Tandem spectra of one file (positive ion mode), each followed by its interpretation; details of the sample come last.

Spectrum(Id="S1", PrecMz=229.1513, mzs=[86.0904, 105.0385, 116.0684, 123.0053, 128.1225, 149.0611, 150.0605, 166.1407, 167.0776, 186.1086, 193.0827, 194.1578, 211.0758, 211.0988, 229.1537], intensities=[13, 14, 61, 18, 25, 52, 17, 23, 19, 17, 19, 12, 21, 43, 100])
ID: Tentative composition C11H21N2O3+. A better scan would help confirm this. Much of the strong signal is not assigned to this ion. It comes off at 102 s.

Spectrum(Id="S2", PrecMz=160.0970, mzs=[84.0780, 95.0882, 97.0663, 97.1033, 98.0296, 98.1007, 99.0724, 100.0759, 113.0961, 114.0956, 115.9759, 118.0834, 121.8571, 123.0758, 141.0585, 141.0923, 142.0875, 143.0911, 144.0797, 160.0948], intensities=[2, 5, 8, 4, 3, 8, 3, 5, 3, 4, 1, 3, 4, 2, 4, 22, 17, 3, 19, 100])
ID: Neutral losses: H2O to 142.0875, C2H4O2 to 100.0759. By mass alone: 97.0663 C6H9O+. No confident formula. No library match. It comes off at 99 s.

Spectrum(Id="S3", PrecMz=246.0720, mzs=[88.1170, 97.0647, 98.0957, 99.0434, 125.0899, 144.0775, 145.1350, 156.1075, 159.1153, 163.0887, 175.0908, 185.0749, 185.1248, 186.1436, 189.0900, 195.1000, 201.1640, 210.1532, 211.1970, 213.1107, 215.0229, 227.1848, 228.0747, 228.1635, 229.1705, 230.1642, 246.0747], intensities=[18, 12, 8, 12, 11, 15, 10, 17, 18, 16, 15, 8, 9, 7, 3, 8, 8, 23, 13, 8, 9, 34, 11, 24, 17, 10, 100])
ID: Tentative composition C11H13NNaO4+. Another ion of the same compound would help confirm this. It comes off at 106 s.

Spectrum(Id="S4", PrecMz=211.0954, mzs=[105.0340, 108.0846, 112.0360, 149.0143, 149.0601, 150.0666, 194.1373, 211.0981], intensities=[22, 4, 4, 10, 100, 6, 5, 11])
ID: [M+H]+ of C11H14O4, probably 2-(2-Hydroxyethoxy)ethyl benzoate, O=C(OCCOCCO)c1ccccc1. Class: Benzene and substituted derivatives. A better scan would help confirm this. Confidence 0.76. It comes off at 106 s.
Ranked candidates for C11H14O4 [M+H]+: 2-(2-Hydroxyethoxy)ethyl benzoate, O=C(OCCOCCO)c1ccccc1 (0.76); something else (0.24)

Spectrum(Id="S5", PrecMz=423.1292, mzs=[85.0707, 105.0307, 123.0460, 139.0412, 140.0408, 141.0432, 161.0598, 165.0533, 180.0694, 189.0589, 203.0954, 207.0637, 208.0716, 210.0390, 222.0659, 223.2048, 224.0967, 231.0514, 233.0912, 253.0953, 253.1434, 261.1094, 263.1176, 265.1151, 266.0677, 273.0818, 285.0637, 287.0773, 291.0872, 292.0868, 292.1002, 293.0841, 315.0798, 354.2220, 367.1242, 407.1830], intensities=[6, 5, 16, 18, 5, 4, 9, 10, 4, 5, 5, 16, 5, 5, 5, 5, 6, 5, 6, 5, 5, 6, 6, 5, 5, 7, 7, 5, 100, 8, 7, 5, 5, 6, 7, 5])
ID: Neutral losses: C5H8O4 to 291.0872. [M+H]+ of C20H22O10; a weak lead is Oc1ccc(C2Oc3cc(OC4OCC(O)C(O)C4O)cc(O)c3CC2O)cc1O or something close to it. Class: Flavonoids. Confidence 0.65. It comes off at 106 s.
Ranked candidates for C20H22O10 [M+H]+: Oc1ccc(C2Oc3cc(OC4OCC(O)C(O)C4O)cc(O)c3CC2O)cc1O (0.21); OCC1OC(Oc2cc(O)c3c(c2)OC(c2ccc(O)c(O)c2)C(O)C3)C(O)C1O (0.15); something else (0.64)

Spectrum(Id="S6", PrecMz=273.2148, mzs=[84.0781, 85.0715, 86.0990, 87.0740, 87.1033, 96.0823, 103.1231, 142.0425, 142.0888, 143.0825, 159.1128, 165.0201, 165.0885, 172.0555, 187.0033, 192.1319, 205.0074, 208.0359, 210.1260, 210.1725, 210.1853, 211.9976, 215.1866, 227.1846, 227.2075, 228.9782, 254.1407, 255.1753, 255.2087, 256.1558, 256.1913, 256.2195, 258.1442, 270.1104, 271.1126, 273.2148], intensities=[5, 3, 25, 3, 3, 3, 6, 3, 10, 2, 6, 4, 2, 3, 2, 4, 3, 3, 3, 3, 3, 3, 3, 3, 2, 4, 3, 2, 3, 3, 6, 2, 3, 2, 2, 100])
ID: Neutral losses: NH3 to 256.1913. Tentative composition C14H29N2O3+. It comes off at 102 s.

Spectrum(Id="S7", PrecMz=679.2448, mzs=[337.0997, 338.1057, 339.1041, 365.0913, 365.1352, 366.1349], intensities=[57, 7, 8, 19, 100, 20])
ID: Tentative composition C35H35N8O5S+. A better scan would help confirm this. Confidence 0.73. It comes off at 100 s.
Ranked candidates for C35H34N8O5S [M+H]+: [C-]#[N+]C(=Cc1cc2c(s1)-c1ccc(N(C)CCOC(=O)NCc3ccc(COc4nc(N)nc5nc[nH]c45)cc3)cc1C2(C)C)C(=O)OC (0.19); COC(=O)C(C#N)=Cc1cc2c(s1)-c1ccc(N(C)CCOC(=O)NCc3ccc(COc4nc(N)nc5nc[nH]c45)cc3)cc1C2(C)C (0.09); something else (0.72)

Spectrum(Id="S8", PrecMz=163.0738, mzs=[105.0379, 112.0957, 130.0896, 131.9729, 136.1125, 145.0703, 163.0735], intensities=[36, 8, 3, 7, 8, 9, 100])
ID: The ion is C10H11O2+. A better scan would help confirm this. It comes off at 95 s.

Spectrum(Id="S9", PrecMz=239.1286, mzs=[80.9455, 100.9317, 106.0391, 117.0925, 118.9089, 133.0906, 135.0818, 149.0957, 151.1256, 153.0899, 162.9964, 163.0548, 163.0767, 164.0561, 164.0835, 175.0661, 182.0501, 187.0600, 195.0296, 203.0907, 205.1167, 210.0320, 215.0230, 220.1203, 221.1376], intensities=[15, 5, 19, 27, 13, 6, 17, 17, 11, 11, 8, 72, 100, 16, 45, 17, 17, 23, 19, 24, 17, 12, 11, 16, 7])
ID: The ion is C13H19O4+. A better scan would help confirm this. It comes off at 96 s.

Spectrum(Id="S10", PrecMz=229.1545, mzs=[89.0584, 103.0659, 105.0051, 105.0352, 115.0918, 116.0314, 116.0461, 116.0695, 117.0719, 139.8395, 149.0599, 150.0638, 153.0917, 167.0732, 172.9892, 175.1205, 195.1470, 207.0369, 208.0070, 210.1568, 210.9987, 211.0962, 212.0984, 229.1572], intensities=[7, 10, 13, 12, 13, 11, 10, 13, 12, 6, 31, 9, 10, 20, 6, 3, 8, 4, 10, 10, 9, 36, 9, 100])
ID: Tentative composition C11H21N2O3+. A better scan would help confirm this. It comes off at 93 s.

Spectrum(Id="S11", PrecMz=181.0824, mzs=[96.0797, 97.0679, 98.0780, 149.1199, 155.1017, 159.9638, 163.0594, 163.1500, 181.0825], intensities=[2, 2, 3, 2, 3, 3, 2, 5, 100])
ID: The ion is C8H14NaO3+. Another ion of the same compound would help confirm this. It comes off at 97 s.

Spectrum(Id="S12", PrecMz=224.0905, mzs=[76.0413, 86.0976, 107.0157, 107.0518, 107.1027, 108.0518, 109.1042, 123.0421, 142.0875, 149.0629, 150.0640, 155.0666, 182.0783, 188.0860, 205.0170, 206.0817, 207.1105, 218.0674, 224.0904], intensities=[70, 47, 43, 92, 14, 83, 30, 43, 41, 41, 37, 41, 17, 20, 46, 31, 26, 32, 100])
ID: Neutral losses: H2O to 206.0817. Tentative composition C11H14NO4+. A better scan would help confirm this. Much of the strong signal is not assigned to this ion. It comes off at 95 s.

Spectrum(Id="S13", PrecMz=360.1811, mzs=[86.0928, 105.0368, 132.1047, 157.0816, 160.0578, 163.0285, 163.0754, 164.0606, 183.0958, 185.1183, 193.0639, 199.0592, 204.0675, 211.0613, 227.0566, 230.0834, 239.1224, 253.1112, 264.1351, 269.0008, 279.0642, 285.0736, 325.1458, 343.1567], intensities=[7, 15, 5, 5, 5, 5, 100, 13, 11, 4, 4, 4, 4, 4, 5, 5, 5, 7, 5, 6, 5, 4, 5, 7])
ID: Tentative composition C20H26NO5+. A better scan would help confirm this. Confidence 0.87. It comes off at 102 s.

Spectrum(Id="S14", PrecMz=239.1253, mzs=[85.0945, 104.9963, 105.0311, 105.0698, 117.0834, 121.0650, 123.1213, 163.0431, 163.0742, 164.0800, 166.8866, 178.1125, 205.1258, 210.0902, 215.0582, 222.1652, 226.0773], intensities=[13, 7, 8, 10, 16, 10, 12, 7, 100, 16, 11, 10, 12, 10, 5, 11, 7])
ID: Likely formula C13H18O4 ([M+H]+, ion C13H19O4+). A better scan would help confirm this. Confidence 0.93. It comes off at 94 s.
Ranked candidates for C13H18O4 [M+H]+: 1-(2-hydroxypropoxy)propan-2-yl benzoate, CC(O)COCC(C)OC(=O)c1ccccc1 (0.17); 1-(1-hydroxypropan-2-yloxy)propan-2-yl benzoate, CC(CO)OCC(C)OC(=O)c1ccccc1 (0.08); 2-(2-hydroxypropoxy)propyl benzoate, CC(O)COC(C)COC(=O)c1ccccc1 (0.08); 3-(3-hydroxypropoxy)propyl benzoate, O=C(OCCCOCCCO)c1ccccc1 (0.05); 2-(1-hydroxypropan-2-yloxy)propyl benzoate, CC(CO)OC(C)COC(=O)c1ccccc1 (0.04); something else (0.58)

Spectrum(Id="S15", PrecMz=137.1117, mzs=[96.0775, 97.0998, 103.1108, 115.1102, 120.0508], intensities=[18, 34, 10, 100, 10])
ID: No confident formula. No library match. It comes off at 99 s.

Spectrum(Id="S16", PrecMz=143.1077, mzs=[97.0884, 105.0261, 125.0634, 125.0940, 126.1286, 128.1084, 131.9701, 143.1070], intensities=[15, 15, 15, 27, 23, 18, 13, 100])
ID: Tentative composition C8H15O2+. A better scan would help confirm this. It comes off at 108 s.

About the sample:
Source: Homo sapiens
Acquired on: maXis
Extract: 80% methanol
Method: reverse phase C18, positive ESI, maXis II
Clinical group: deceased
Material: skin swab
Treatment: decomposition of donor body outdoors
Data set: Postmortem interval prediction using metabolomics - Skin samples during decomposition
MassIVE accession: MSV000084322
